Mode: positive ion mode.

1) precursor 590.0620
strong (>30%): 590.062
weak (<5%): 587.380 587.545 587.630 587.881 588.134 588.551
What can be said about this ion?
Likely inorganic or metal-containing ion. RT 589 s.

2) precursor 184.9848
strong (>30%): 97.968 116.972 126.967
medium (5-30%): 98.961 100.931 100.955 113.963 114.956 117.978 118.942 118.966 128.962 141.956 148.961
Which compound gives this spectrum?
Likely inorganic or metal-containing ion. RT 742 s.

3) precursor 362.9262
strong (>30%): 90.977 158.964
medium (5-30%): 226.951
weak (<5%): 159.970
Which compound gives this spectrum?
Probably not a sample metabolite as such: salt cluster ion, C2H9O10SNa6+. RT 735 s.

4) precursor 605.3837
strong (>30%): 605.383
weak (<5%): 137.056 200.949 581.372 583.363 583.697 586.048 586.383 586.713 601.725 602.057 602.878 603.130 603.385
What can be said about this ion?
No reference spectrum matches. No formula scored well. RT 531 s.

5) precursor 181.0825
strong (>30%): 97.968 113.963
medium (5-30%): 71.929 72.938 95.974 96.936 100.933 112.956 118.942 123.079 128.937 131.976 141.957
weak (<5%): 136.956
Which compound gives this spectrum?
Likely inorganic or metal-containing ion. RT 746 s.

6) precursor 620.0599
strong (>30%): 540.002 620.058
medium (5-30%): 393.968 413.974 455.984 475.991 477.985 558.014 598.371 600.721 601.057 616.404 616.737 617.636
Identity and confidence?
Likely inorganic or metal-containing ion. RT 531 s.

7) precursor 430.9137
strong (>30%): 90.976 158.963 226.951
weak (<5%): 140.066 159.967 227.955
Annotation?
Probably not a sample metabolite as such: salt cluster ion, C6H6O12Na7+. RT 735 s.

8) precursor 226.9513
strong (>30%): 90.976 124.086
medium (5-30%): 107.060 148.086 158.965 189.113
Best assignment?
Probably not a sample metabolite as such: salt cluster ion, C3HO4F3Na3+. A better scan would help confirm this. RT 733 s.

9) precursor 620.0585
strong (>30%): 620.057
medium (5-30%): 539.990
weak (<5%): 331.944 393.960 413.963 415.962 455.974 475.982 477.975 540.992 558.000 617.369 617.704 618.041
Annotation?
Likely inorganic or metal-containing ion. RT 544 s.

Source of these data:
Organism: Mus musculus
Mass spectrometer: maXis
Preparation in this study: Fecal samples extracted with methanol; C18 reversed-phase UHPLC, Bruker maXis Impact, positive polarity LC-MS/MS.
Material: feces
Extract: methanol
Method: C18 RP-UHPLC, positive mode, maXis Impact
Title: SEED Mouse Fecal
